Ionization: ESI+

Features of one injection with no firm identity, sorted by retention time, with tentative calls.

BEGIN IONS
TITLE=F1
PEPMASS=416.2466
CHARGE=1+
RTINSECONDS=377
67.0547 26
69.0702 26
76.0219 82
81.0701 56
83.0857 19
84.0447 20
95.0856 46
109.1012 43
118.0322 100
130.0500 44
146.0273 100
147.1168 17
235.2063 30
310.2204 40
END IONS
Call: C21H38NO5S+; most likely C21H37NO5S as [M+H]+. No structure assigned. Likely class: Carboxylic acids and derivatives. (p = 0.89).
Assigned peaks: 67.0547 C5H7+; 69.0702 C5H9+; 76.0219 C2H6NS+; 81.0701 C6H9+; 83.0857 C6H11+; 84.0447 C4H6NO+; 95.0856 C7H11+; 109.1012 C8H13+; 118.0322 C4H8NOS+; 130.0500 C5H8NO3+; 146.0273 C5H8NO2S+; 147.1168 C11H15+; 235.2063 C16H27O+; 310.2204 C18H32NOS+

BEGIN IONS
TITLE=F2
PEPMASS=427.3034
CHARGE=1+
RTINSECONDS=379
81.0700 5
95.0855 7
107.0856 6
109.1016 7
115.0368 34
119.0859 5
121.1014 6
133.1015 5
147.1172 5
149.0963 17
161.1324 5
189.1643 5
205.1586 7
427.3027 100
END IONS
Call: Ion formula C22H44NaO6+; adduct and structure open. A better scan would help confirm this. (p = 0.92).
Assigned peaks: 81.0700 C6H9+; 95.0855 C7H11+; 107.0856 C8H11+; 109.1016 C8H13+; 115.0368 C3H8NaO3+; 119.0859 C9H11+; 121.1014 C9H13+; 133.1015 C10H13+; 147.1172 C11H15+; 149.0963 C10H13O+; 161.1324 C12H17+; 189.1643 C14H21+; 205.1586 C14H21O+; 427.3027 C22H44NaO6+ precursor

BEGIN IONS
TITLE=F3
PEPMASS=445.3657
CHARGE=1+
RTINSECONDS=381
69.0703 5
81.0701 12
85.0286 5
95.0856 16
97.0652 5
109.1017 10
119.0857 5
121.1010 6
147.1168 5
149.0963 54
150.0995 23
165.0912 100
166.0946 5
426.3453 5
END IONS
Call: C29H49O3+; most likely C29H48O3 as [M+H]+. No structure assigned. Likely class: Prenol lipids. (p = 0.77).
Assigned peaks: 69.0703 C5H9+; 81.0701 C6H9+; 85.0286 C4H5O2+; 95.0856 C7H11+; 97.0652 C6H9O+; 109.1017 C8H13+; 119.0857 C9H11+; 121.1010 C9H13+; 147.1168 C11H15+; 149.0963 C10H13O+; 165.0912 C10H13O2+
Chance of each structure for C29H48O3 [M+H]+: Cc1c(C)c2c(c(C)c1O)CC(=O)C(C)(CCCC(C)CCCC(C)CCCC(C)C)O2 (0.06); Cc1c(C)c2c(c(C)c1O)CCC(C)(CCCC(C)CCCC(C)CCCC(C)C=O)O2 (in silico) (0.03); Cc1c(C)c2c(c(C)c1O)CCC(C)(C(=O)CCC(C)CCCC(C)CCCC(C)C)O2 (in silico) (0.03); something else (0.88)

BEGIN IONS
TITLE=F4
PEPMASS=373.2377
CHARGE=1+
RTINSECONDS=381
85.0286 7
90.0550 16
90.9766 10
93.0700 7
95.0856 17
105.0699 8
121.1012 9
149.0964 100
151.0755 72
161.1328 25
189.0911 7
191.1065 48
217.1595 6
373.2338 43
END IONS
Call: Best ion formula, uncertain: C23H33O4+. (p = 0.52).
Assigned peaks: 85.0286 C4H5O2+; 93.0700 C7H9+; 95.0856 C7H11+; 105.0699 C8H9+; 121.1012 C9H13+; 149.0964 C10H13O+; 151.0755 C9H11O2+; 161.1328 C12H17+; 189.0911 C12H13O2+; 191.1065 C12H15O2+; 217.1595 C15H21O+; 373.2338 C23H33O4+ precursor
Chance of each structure for C23H32O4 [M+H]+: COc1cc(C)c2c(c1)CCC(C)(CCC=C(C)CC=CC(C)C(=O)O)O2 (0.13); COc1cc(C)c2c(c1)CCC(C)(CC(=O)C=C(C)CCC=C(C)CO)O2 (0.10); 9'-carboxy-gamma-tocotrienol, CC(=CCCC1(C)CCc2cc(O)c(C)c(C)c2O1)CCC=C(C)C(=O)O (0.09); something else (0.68)

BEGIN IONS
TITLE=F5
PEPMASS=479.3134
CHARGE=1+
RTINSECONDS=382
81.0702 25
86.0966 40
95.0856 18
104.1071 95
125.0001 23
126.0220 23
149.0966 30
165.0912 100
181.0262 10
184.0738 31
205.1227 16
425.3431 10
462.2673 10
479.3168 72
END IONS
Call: Small ions: 149.0966 C10H13O+, 104.1071 C5H14NO+, 95.0856 C7H11+, 86.0966 C5H12N+, 81.0702 C6H9+. Possible markers: 104.1071 (choline).

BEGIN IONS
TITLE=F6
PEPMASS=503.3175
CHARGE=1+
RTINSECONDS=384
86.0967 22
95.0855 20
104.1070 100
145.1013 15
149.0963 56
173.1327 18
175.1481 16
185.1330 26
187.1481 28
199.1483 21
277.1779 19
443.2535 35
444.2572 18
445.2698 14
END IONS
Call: Small ions: 173.1327 C13H17+, 145.1013 C11H13+, 104.1070 C5H14NO+, 95.0855 C7H11+, 86.0967 C5H12N+. Possible markers: 104.1070 (choline), 86.0967 (leucine or isoleucine immonium).

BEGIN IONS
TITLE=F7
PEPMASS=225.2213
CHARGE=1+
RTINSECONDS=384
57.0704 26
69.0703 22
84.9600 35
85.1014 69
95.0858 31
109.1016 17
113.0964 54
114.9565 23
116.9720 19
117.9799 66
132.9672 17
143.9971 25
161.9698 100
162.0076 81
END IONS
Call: Ion formula C15H29O+; adduct and structure open. A better scan would help confirm this. Some main peaks are unassigned, so the spectrum may be mixed.

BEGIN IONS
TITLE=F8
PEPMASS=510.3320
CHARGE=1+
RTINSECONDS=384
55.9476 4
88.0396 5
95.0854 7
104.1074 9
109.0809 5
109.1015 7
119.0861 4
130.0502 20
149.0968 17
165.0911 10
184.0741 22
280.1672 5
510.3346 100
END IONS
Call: Small ions: 149.0968 C10H13O+, 130.0502 C5H8NO3+, 119.0861 C9H11+, 109.1015 C8H13+, 104.1074 C5H14NO+, 95.0854 C7H11+, 88.0396 C3H6NO2+. Possible markers: 104.1074 (choline).

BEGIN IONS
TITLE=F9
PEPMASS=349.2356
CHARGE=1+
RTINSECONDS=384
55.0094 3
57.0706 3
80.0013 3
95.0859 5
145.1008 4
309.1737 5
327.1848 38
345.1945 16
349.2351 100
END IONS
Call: Best ion formula, uncertain: C19H34NaO4+. Another ion of the same compound would help confirm this.

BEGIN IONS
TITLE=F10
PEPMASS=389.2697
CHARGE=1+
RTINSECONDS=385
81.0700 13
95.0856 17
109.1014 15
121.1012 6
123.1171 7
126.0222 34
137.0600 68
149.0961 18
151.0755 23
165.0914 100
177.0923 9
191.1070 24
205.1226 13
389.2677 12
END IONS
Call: C24H37O4+; most likely C24H36O4 as [M+H]+. No structure assigned. (p = 0.73).
Assigned peaks: 81.0700 C6H9+; 95.0856 C7H11+; 109.1014 C8H13+; 121.1012 C9H13+; 123.1171 C9H15+; 137.0600 C8H9O2+; 149.0961 C10H13O+; 151.0755 C9H11O2+; 165.0914 C10H13O2+; 177.0923 C11H13O2+; 191.1070 C12H15O2+; 205.1226 C13H17O2+; 389.2677 C24H37O4+ precursor

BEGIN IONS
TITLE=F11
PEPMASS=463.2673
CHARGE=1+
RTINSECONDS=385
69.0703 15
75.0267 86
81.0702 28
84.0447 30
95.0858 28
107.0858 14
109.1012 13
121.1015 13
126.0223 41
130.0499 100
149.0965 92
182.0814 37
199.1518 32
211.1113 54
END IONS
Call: Small ions: 149.0965 C10H13O+, 130.0499 C5H8NO3+, 121.1015 C9H13+, 109.1012 C8H13+, 107.0858 C8H11+, 95.0858 C7H11+, 84.0447 C4H6NO+, 81.0702 C6H9+, 69.0703 C5H9+. Possible markers: 84.0447 (glutamate or glutamine fragment).

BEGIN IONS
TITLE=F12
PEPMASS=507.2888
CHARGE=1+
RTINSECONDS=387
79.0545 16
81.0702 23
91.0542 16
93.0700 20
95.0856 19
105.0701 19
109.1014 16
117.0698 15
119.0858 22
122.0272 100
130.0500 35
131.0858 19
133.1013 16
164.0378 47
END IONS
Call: Best ion formula, uncertain: C27H43N2O5S+. (p = 0.55).
Assigned peaks: 79.0545 C6H7+; 81.0702 C6H9+; 91.0542 C7H7+; 93.0700 C7H9+; 95.0856 C7H11+; 105.0701 C8H9+; 109.1014 C8H13+; 117.0698 C9H9+; 119.0858 C9H11+; 122.0272 C3H8NO2S+; 130.0500 C5H8NO3+; 131.0858 C10H11+; 133.1013 C10H13+; 164.0378 C5H10NO3S+

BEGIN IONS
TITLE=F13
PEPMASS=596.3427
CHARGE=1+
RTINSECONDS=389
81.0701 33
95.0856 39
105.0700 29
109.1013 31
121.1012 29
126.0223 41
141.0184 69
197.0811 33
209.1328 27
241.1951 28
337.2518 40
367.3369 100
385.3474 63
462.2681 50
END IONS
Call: Candidate ion formulas, none certain: C31H50NO10+, score 0.46. Small ions: 121.1012 C9H13+, 109.1013 C8H13+, 105.0700 C8H9+, 95.0856 C7H11+, 81.0701 C6H9+.

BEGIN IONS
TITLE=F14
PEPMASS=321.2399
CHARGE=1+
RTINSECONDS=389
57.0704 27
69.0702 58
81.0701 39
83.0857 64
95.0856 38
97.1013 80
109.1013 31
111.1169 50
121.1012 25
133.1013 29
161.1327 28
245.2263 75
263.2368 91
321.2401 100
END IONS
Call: Best ion formula, uncertain: C18H34NaO3+. The call may need more than this one scan. (p = 0.53).
Assigned peaks: 57.0704 C4H9+; 69.0702 C5H9+; 81.0701 C6H9+; 83.0857 C6H11+; 95.0856 C7H11+; 97.1013 C7H13+; 109.1013 C8H13+; 111.1169 C8H15+; 121.1012 C9H13+; 133.1013 C10H13+; 161.1327 C12H17+; 245.2263 C18H29+ loss of H5NaO3; 263.2368 C18H31O+ loss of H3NaO2; 321.2401 C18H34NaO3+ precursor

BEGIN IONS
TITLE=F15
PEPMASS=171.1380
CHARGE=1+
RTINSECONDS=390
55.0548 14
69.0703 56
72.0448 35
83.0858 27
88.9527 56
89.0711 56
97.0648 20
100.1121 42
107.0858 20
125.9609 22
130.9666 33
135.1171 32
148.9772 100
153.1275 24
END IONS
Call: C10H19O2+; most likely C10H18O2 as [M+H]+. No structure assigned. Some main peaks are unassigned, so the spectrum may be mixed.

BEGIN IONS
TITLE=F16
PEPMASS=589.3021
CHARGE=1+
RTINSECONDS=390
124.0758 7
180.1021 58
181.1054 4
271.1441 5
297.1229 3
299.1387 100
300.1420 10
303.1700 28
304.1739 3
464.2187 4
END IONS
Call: [M+H]+ of C33H40N4O6; a weak lead is C=CC1=C(C)C(Cc2[nH]c(Cc3[nH]c(C=C4NC(=O)C(C)=C4CC)c(C)c3CCC(=O)O)c(CCC(=O)O)c2C)NC1=O or something close to it. (p = 0.51).
Assigned peaks: 124.0758 C7H10NO+; 180.1021 C10H14NO2+; 271.1441 C16H19N2O2+; 299.1387 C17H19N2O3+; 303.1700 C17H23N2O3+; 464.2187 C26H30N3O5+

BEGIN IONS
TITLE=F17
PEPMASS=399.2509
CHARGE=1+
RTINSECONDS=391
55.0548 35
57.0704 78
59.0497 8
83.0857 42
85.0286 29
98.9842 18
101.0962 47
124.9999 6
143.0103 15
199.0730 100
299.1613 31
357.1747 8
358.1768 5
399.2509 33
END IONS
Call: [M+H]+ of C18H39O7P, probably Tri(butoxyethyl)phosphate, CCCCOCCOP(=O)(OCCOCCCC)OCCOCCCC. Likely class: Organic phosphoric acids and derivatives. (p = 0.85).
Assigned peaks: 55.0548 C4H7+; 57.0704 C4H9+ (*CCCC); 59.0497 C3H7O+; 83.0857 C6H11+; 85.0286 C4H5O2+; 98.9842 H4O4P+; 101.0962 C6H13O+ (*CCOCCCC); 124.9999 C2H6O4P+; 143.0103 C2H8O5P+; 199.0730 C6H16O5P+; 299.1613 C12H28O6P+ (*OP(=O)(OCCOCCCC)OCCOCCCC); 399.2509 C18H40O7P+ precursor
Chance of each structure for C18H39O7P [M+H]+: Tri(butoxyethyl)phosphate, CCCCOCCOP(=O)(OCCOCCCC)OCCOCCCC (0.85); something else (0.15)

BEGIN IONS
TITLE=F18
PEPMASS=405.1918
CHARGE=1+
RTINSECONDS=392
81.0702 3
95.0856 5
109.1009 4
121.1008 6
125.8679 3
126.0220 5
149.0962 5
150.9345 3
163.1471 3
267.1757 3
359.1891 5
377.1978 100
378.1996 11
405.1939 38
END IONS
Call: Best ion formula, uncertain: C23H25N4O3+. A better scan would help confirm this. (p = 0.69).
Assigned peaks: 95.0856 C7H11+; 109.1009 C8H13+; 121.1008 C9H13+; 149.0962 C10H13O+; 359.1891 C22H23N4O+ loss of CH2O2; 377.1978 C22H25N4O2+ loss of CO; 405.1939 C23H25N4O3+ precursor

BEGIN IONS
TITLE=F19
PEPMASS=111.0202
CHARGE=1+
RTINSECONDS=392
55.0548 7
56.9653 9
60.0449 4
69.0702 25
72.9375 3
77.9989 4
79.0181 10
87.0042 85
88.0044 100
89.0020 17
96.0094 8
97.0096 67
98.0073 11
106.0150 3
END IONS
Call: No annotation.

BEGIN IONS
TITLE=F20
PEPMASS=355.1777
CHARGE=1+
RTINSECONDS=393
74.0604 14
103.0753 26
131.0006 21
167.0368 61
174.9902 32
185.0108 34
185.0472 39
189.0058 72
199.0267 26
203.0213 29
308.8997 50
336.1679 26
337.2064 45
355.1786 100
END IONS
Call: Small ions: 74.0604 C3H8NO+.

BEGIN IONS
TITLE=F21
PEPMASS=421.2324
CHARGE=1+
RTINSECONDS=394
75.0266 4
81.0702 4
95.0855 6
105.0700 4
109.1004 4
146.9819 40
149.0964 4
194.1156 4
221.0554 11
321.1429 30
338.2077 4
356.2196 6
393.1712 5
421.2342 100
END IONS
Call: [M+Na]+ of C18H39O7P, probably Tri(butoxyethyl)phosphate, CCCCOCCOP(=O)(OCCOCCCC)OCCOCCCC. Likely class: Organic phosphoric acids and derivatives. (p = 0.80).
Assigned peaks: 81.0702 C6H9+; 95.0855 C7H11+; 105.0700 C8H9+; 109.1004 C8H13+; 146.9819 C2H5NaO4P+; 149.0964 C10H13O+; 221.0554 C6H15NaO5P+; 321.1429 C12H27NaO6P+; 421.2342 C18H39NaO7P+ precursor
Chance of each structure for C18H39O7P [M+Na]+: Tri(butoxyethyl)phosphate, CCCCOCCOP(=O)(OCCOCCCC)OCCOCCCC (0.80); tris[2-(2-methylpropoxy)ethyl] phosphate, CC(C)COCCOP(=O)(OCCOCC(C)C)OCCOCC(C)C (0.05); something else (0.15)

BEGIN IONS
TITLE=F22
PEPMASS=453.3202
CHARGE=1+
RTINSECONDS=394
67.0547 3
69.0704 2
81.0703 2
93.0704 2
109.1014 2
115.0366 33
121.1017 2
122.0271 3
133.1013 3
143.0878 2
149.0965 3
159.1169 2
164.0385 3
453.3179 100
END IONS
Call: C24H46NaO6+; most likely C24H46O6 as [M+Na]+. No structure assigned. A better scan would help confirm this. (p = 0.90).
Assigned peaks: 67.0547 C5H7+; 69.0704 C5H9+; 81.0703 C6H9+; 93.0704 C7H9+; 109.1014 C8H13+; 115.0366 C3H8NaO3+; 121.1017 C9H13+; 133.1013 C10H13+; 149.0965 C10H13O+; 159.1169 C12H15+; 453.3179 C24H46NaO6+ precursor

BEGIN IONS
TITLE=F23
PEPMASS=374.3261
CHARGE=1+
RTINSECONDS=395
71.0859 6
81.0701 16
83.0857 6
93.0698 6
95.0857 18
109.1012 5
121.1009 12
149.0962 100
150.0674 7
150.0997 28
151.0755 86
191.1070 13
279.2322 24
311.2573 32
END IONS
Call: Best ion formula, uncertain: C21H44NO4+. (p = 0.76).
Assigned peaks: 71.0859 C5H11+; 81.0701 C6H9+; 83.0857 C6H11+; 93.0698 C7H9+; 95.0857 C7H11+; 109.1012 C8H13+; 121.1009 C9H13+; 149.0962 C10H13O+; 151.0755 C9H11O2+; 279.2322 C18H31O2+ loss of C3H13NO2; 311.2573 C19H35O3+ loss of C2H9NO

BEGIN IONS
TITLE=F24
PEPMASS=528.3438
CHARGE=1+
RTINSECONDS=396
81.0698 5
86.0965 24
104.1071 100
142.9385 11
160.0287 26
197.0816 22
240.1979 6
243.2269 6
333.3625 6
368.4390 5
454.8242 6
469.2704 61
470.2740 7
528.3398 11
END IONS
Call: Probably LPC O-18:2, C26H52NO6P, as [M+Na]+. (p = 0.80).
Assigned peaks: 81.0698 C6H9+; 86.0965 C5H12N+; 104.1071 C5H14NO+; 469.2704 C23H43NaO6P+ loss of C3H9N; 528.3398 C26H52NNaO6P+ precursor

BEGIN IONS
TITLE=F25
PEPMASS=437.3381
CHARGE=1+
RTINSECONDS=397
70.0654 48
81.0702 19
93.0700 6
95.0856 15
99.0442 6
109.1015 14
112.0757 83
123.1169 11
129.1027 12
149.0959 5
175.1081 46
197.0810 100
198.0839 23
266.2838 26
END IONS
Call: Best ion formula, uncertain: C25H45N2O4+. (p = 0.55).
Assigned peaks: 70.0654 C4H8N+; 81.0702 C6H9+; 93.0700 C7H9+; 95.0856 C7H11+; 99.0442 C5H7O2+; 109.1015 C8H13+; 112.0757 C6H10NO+; 123.1169 C9H15+; 129.1027 C6H13N2O+; 149.0959 C10H13O+; 175.1081 C7H15N2O3+; 197.0810 C10H13O4+; 266.2838 C18H36N+

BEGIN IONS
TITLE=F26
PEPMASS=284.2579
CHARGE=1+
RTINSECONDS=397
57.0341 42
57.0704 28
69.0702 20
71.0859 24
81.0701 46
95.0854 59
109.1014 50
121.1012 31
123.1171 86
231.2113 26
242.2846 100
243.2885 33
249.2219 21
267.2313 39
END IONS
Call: C17H34NO2+; most likely C17H30O2 as [M+NH4]+. No structure assigned. (p = 0.71).
Assigned peaks: 57.0341 C3H5O+; 57.0704 C4H9+; 69.0702 C5H9+; 71.0859 C5H11+; 81.0701 C6H9+; 95.0854 C7H11+; 109.1014 C8H13+; 121.1012 C9H13+; 123.1171 C9H15+; 231.2113 C17H27+ loss of 2 H2O + NH3; 249.2219 C17H29O+ loss of H2O + NH3; 267.2313 C17H31O2+ loss of NH3

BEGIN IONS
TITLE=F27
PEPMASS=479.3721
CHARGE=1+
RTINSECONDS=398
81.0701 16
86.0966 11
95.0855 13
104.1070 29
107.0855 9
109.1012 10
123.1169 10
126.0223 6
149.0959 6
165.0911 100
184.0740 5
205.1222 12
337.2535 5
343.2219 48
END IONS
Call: Small ions: 123.1169 C9H15+, 109.1012 C8H13+, 107.0855 C8H11+, 104.1070 C5H14NO+, 95.0855 C7H11+, 86.0966 C5H12N+, 81.0701 C6H9+. Possible markers: 104.1070 (choline).

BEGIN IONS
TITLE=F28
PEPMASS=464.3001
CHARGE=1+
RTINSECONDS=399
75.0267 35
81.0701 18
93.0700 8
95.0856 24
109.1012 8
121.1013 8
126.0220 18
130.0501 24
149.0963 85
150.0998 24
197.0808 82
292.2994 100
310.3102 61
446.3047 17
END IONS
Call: Best ion formula, uncertain: C26H42NO6+. (p = 0.82).
Assigned peaks: 81.0701 C6H9+; 93.0700 C7H9+; 95.0856 C7H11+; 109.1012 C8H13+; 121.1013 C9H13+; 130.0501 C5H8NO3+; 149.0963 C10H13O+; 197.0808 C10H13O4+; 292.2994 C20H38N+

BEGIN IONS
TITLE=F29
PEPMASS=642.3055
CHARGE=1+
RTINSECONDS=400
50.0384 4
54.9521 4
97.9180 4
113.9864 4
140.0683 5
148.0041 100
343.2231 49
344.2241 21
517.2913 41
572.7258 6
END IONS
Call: [2M+NH4]+ of C19H20O4; probably Benzyl butyl phthalate, CCCCOC(=O)c1ccccc1C(=O)OCc1ccccc1 or a near isomer. Another ion of the same compound would help confirm this. (p = 0.72)
